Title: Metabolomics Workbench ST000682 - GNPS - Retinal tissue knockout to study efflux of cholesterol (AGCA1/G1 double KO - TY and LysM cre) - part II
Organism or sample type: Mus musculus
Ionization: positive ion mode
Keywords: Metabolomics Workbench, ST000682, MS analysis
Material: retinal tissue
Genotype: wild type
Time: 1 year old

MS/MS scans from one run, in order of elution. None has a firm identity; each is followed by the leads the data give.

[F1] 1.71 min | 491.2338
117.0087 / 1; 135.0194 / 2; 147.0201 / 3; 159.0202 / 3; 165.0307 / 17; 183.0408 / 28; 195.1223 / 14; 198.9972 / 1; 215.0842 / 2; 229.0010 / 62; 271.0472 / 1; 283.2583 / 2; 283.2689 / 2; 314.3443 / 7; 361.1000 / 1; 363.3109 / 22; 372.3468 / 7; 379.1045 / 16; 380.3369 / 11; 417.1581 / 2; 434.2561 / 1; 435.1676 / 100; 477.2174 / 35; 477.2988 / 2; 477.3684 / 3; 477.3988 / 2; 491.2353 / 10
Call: Best ion formula, uncertain: C23H41O7P2+.

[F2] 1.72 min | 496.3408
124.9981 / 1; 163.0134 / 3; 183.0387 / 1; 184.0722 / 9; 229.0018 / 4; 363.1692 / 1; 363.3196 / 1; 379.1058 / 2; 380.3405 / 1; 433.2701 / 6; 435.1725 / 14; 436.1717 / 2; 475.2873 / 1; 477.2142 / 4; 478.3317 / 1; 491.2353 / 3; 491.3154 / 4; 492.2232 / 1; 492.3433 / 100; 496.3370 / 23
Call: The ion is C24H51NO7P+. Some main peaks are unassigned, so the spectrum may be mixed.

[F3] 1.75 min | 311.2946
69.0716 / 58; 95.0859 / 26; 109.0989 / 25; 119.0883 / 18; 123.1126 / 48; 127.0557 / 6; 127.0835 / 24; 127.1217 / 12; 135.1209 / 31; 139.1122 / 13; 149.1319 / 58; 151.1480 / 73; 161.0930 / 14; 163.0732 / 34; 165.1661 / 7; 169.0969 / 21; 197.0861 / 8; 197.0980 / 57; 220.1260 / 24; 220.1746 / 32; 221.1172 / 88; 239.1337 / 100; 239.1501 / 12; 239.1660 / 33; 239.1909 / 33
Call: By mass alone: 151.1480 C11H19+, 139.1122 C9H15O+, 95.0859 C7H11+. No confident formula. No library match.

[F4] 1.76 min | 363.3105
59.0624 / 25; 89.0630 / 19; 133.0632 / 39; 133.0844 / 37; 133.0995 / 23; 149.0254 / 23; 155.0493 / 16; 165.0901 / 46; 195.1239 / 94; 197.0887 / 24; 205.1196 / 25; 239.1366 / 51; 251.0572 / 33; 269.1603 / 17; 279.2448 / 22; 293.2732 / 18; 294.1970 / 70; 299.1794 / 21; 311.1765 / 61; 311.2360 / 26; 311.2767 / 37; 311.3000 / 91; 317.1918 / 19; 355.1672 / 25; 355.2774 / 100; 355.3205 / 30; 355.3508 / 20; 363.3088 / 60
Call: Best ion formula, uncertain: C20H43O5+. A better scan would help confirm this. Some main peaks are unassigned, so the spectrum may be mixed.

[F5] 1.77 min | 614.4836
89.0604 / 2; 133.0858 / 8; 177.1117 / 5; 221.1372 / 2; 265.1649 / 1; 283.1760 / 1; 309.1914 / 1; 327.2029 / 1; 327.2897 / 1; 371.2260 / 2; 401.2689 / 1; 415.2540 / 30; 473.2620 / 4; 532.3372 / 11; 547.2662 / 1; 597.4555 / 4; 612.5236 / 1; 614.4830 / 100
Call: C31H68NO10+; most likely C31H64O10 as [M+NH4]+. No structure assigned.
Candidates for C31H64O10 [M+NH4]+, with the chance of each: 17% CCCCCCCCCCCCCOCCOCCOCCOCCOCCOCCOCCOCCOCCO | 7% CC(C)CCCCCCCCCCOCCOCCOCCOCCOCCOCCOCCOCCOCCO | 6% CCCCCCCCCCCC(C)OCCOCCOCCOCCOCCOCCOCCOCCOCCO (in silico) | 70% other
Peaks: 614.4830: precursor | 597.4555: C31H65O10+ (loss of NH3) | 415.2540: C18H39O10+ (loss of C13H29N) | 371.2260: C16H35O9+ | 327.2897: C20H39O3+ | 177.1117: C8H17O4+ | 133.0858: C6H13O3+ | 89.0604: C4H9O2+

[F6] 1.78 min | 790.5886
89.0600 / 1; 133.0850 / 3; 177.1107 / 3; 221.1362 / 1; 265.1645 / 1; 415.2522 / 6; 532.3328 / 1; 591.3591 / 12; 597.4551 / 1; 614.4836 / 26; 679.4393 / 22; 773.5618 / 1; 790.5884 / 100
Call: Best ion formula, uncertain: C39H84NO14+. This spectrum alone may not be enough to confirm it.

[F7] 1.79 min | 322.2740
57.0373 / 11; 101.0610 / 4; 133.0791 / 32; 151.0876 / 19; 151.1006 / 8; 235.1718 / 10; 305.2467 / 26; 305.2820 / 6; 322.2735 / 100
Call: The ion is C20H36NO2+.

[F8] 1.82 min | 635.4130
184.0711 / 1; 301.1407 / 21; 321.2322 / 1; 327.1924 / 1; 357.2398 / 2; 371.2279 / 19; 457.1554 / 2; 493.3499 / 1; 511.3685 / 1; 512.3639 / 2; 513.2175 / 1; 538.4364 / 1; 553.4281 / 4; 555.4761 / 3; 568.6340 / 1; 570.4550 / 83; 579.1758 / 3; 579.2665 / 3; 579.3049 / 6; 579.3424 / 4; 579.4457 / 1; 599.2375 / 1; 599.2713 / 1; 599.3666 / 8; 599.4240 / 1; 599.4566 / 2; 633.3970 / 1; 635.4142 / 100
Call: Best ion formula, uncertain: C31H64KO10+. Another ion of the same compound would help confirm this.

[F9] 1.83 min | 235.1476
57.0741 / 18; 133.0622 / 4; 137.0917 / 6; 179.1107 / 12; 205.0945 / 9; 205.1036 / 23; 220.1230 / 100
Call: Best ion formula, uncertain: C18H19+. May be an in-source fragment.

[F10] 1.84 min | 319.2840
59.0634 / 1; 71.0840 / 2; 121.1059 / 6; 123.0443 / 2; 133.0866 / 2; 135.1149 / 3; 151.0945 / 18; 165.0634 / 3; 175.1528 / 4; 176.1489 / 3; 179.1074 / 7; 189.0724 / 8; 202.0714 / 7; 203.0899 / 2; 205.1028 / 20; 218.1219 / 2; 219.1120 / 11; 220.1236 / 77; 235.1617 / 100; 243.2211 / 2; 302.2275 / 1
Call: The ion is C18H39O4+. Another ion of the same compound would help confirm this. Some main peaks are unassigned, so the spectrum may be mixed.

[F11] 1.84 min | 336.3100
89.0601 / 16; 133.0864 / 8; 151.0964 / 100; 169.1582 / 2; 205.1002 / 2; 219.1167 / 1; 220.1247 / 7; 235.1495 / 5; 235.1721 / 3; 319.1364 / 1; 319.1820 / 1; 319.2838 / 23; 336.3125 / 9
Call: [M+NH4]+ of C18H38O4; probably Triethylene Glycol Monododecyl Ether, CCCCCCCCCCCCOCCOCCOCCO or a near isomer. Likely class: Organooxygen compounds.
Candidates for C18H38O4 [M+NH4]+, with the chance of each: 79% Triethylene Glycol Monododecyl Ether, CCCCCCCCCCCCOCCOCCOCCO | 3% 2-[2-[2-(10-methylundecoxy)ethoxy]ethoxy]ethanol, CC(C)CCCCCCCCCOCCOCCOCCO | 18% other
Peaks: 336.3125: precursor | 319.2838: C18H39O4+ (loss of NH3) | 151.0964: C6H15O4+ (loss of C12H27N)

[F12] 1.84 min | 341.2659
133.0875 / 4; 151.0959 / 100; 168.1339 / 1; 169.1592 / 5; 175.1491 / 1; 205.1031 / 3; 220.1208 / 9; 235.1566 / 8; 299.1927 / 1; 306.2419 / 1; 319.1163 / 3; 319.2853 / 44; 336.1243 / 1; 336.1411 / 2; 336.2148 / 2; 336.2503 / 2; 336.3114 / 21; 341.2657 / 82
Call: [M+Na]+ of C18H38O4; probably Triethylene Glycol Monododecyl Ether, CCCCCCCCCCCCOCCOCCOCCO or a near isomer. Likely class: Organooxygen compounds. Another ion of the same compound would help confirm this.
Peaks: 341.2657: precursor | 169.1592: C11H21O+ (loss of C7H17NaO3) | 151.0959: C6H15O4+ (loss of C12H23Na)

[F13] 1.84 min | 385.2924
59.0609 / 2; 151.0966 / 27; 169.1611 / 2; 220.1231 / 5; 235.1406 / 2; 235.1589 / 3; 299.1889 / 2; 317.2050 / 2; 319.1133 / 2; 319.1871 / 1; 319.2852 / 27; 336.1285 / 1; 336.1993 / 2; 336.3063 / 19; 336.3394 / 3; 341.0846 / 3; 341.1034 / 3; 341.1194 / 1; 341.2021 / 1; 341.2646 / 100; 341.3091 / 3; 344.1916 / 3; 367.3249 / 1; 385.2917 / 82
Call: [M+Na]+ of C20H42O5; a weak lead is 3,6,9,12-Tetraoxatetracosan-1-ol, CCCCCCCCCCCCOCCOCCOCCOCCO or something close to it. A better scan would help confirm this.
Candidates for C20H42O5 [M+Na]+, with the chance of each: 65% 3,6,9,12-Tetraoxatetracosan-1-ol, CCCCCCCCCCCCOCCOCCOCCOCCO | 35% other
Peaks: 385.2917: precursor | 341.2646: C18H38NaO4+ (loss of C2H4O) | 319.2852: C18H39O4+ (loss of C2H3NaO) | 151.0966: C6H15O4+

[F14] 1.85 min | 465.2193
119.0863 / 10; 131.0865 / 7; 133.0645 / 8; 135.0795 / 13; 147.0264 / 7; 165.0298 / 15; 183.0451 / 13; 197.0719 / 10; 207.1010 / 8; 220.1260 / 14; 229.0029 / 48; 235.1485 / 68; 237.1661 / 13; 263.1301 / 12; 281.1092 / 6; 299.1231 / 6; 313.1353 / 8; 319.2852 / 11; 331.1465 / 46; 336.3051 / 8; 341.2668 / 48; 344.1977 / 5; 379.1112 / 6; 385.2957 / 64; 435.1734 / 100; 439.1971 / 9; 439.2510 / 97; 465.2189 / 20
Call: By mass alone: 131.0865 C10H11+, 119.0863 C9H11+. No confident formula. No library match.

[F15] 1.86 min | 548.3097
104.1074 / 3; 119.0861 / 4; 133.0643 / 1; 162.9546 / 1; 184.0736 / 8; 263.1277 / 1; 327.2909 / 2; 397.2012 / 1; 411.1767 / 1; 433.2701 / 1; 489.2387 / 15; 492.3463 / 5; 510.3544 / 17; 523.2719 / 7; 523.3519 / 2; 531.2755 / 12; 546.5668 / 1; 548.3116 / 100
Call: Mass differences fit C3H9N to 489.2387. By mass alone: 119.0861 C9H11+, 104.1074 C5H14NO+. Often a marker: 104.1074 (choline); isomers are possible. No confident formula. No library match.
